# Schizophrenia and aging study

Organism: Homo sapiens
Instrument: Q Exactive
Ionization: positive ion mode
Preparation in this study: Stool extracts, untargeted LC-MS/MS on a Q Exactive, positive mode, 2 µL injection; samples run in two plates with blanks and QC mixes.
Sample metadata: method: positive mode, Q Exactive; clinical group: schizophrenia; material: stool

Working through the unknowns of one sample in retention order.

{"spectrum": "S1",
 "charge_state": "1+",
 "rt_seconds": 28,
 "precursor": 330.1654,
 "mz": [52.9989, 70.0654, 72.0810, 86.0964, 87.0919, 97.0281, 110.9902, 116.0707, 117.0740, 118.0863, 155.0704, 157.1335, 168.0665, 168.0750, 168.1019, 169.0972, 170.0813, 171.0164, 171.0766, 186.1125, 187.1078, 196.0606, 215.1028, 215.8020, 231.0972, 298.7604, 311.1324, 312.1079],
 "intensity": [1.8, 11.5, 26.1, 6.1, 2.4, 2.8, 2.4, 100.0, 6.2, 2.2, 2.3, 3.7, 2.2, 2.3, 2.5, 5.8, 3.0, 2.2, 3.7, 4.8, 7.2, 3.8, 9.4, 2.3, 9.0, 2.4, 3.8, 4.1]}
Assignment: Likely Val-Asp-Pro, CC(C)C(N)C(=O)NC(CC(=O)O)C(=O)N1CCCC1C(=O)O or a close isomer (C14H23N3O6, [M+H]+). Class: Carboxylic acids and derivatives.
Peak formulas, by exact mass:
231.0972: C9H15N2O5+ (C5H9NO lost)
215.1028: C9H15N2O4+
187.1078: C8H15N2O3+
186.1125: C9H16NO3+
169.0972: C8H13N2O2+
116.0707: C5H10NO2+
86.0964: C5H12N+
72.0810: C4H10N+
70.0654: C4H8N+
Structure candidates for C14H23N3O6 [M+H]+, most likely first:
Val-Asp-Pro, CC(C)C(N)C(=O)NC(CC(=O)O)C(=O)N1CCCC1C(=O)O (75%)
not listed (25%)

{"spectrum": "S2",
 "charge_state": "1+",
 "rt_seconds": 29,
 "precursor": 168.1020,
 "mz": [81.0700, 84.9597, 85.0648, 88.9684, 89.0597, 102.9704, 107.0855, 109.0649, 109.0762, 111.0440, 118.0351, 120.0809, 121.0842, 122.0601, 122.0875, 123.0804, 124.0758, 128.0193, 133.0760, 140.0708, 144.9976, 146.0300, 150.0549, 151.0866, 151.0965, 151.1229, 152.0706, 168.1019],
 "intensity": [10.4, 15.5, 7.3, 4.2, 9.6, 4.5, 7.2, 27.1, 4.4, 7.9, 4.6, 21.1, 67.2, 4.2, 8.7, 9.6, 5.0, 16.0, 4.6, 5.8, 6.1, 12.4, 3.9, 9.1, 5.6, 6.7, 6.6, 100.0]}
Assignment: Composition C9H14NO2+; not identified further.

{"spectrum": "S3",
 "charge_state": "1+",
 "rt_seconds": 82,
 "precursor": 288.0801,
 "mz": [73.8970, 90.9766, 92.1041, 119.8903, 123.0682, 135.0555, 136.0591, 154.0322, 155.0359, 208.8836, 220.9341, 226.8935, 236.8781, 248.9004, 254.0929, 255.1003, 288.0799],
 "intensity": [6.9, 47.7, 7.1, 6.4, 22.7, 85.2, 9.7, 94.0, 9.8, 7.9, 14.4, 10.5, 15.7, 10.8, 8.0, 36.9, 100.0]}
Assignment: Tentatively Cc1c(CSc2nc3ccc(O)cc3[nH]2)[nH]ccc1=O or a related isomer (C14H13N3O2S, [M+H]+).
Peak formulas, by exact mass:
288.0799: C14H14N3O2S+ (precursor)
255.1003: C14H13N3O2+•
254.0929: C14H12N3O2+ (H2S lost)
154.0322: C7H8NOS+
135.0555: C7H7N2O+
123.0682: C7H9NO+•
Structure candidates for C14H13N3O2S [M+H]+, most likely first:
Cc1c(CSc2nc3ccc(O)cc3[nH]2)[nH]ccc1=O (43%)
Cc1c(O)ccnc1CSc1nc2c(O)cccc2[nH]1 (in silico) (7%)
not listed (50%)

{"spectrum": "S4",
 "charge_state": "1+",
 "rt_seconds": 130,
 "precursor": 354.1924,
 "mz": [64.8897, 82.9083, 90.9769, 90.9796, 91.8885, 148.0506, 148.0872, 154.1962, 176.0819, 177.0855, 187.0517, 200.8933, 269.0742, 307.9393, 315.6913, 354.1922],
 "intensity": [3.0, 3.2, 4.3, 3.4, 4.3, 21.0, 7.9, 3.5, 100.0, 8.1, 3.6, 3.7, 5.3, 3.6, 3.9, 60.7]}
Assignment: Ion C19H24N5O2+, likely [M+H]+ of C19H23N5O2; structure open. Class: Diazinanes. This scan alone may not settle the call.
Peak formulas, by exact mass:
354.1922: C19H24N5O2+ (precursor)
176.0819: C9H10N3O+
148.0872: C8H10N3+
148.0506: C7H6N3O+
Structure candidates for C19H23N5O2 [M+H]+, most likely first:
O=c1n(CCCN2CCN(c3cccc(O)c3)CC2)nc2ccccn12 (in silico) (7%)
O=c1n(CCCN2CCN(c3ccc(O)cc3)CC2)nc2ccccn12 (in silico) (3%)
not listed (90%)

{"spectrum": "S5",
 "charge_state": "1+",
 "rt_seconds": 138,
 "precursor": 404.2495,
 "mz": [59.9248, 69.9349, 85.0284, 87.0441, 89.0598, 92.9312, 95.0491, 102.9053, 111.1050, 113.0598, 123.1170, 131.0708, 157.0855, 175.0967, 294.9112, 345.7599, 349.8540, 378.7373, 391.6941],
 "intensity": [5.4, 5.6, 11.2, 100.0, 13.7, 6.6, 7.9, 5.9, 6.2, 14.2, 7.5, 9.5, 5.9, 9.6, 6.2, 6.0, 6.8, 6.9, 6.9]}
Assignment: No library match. No formula scored well. By mass alone: 131.0708 C6H11O3+, 123.1170 C9H15+, 113.0598 C6H9O2+, 95.0491 C6H7O+, 89.0598 C4H9O2+, 87.0441 C4H7O2+, 85.0284 C4H5O2+.

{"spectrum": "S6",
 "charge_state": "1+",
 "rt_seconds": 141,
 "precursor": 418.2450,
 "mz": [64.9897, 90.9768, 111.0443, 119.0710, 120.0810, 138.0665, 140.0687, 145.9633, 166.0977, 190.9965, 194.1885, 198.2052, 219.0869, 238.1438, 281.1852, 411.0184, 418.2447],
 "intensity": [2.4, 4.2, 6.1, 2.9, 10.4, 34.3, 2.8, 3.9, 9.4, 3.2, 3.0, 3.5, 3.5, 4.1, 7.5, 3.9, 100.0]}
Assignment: Tentatively O=C1CC2(CCCC2)C(O)C(=O)N1CCCCN1CCN(c2ncc(O)cn2)CC1 (C21H31N5O4, [M+H]+).
Peak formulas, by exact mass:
418.2447: C21H32N5O4+ (precursor)
281.1852: C13H23N5O2+•
238.1438: C13H20NO3+
219.0869: C10H11N4O2+
166.0977: C8H12N3O+
138.0665: C6H8N3O+
120.0810: C8H10N+
119.0710: C5H11O3+
111.0443: C6H7O2+
Structure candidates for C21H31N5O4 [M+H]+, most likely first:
O=C1CC2(CCCC2)C(O)C(=O)N1CCCCN1CCN(c2ncc(O)cn2)CC1 (66%)
not listed (34%)

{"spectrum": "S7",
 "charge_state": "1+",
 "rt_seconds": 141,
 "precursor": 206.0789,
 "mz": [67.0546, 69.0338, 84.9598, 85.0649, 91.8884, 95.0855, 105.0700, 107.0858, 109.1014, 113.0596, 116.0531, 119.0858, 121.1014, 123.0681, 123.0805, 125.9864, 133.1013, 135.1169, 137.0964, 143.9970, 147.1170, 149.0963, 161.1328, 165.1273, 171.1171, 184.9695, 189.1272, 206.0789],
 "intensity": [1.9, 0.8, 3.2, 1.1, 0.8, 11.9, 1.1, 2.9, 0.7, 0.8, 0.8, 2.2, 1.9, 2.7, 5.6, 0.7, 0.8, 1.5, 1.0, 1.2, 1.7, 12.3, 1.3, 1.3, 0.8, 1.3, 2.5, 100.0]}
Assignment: Tentative composition C9H13NNaO3+. Another ion of the same compound would help confirm this.
Peak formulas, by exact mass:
206.0789: C9H13NNaO3+ (precursor)
137.0964: C9H13O+ (NNaO2 lost)
123.0805: C8H11O+ (CH2NNaO2 lost)
123.0681: C7H9NO+•
119.0858: C9H11+ (H2NNaO3 lost)
113.0596: C6H9O2+ (C3H4NNaO lost)
109.1014: C8H13+ (CNNaO3 lost)
107.0858: C8H11+ (CH2NNaO3 lost)
105.0700: C8H9+
95.0855: C7H11+
85.0649: C5H9O+
69.0338: C4H5O+
67.0546: C5H7+

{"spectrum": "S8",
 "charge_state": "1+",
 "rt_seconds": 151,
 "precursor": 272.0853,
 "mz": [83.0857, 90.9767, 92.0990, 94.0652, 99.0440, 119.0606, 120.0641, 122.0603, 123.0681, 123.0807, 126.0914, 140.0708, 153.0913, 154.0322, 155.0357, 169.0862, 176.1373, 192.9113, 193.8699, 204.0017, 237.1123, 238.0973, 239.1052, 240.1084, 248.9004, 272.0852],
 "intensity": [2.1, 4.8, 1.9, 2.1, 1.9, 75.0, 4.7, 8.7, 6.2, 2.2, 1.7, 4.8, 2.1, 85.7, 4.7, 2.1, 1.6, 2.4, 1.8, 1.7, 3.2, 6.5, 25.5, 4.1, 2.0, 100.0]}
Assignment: Likely Cc1c(CSc2nc3ccccc3[nH]2)[nH]ccc1=O (C14H13N3OS, [M+H]+). Class: Benzimidazoles.
Peak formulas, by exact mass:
272.0852: C14H14N3OS+ (precursor)
239.1052: C14H13N3O+•
238.0973: C14H12N3O+ (H2S lost)
154.0322: C7H8NOS+
122.0603: C7H8NO+
119.0606: C7H7N2+
Structure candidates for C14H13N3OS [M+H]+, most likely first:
Cc1c(CSc2nc3ccccc3[nH]2)[nH]ccc1=O (71%)
not listed (29%)
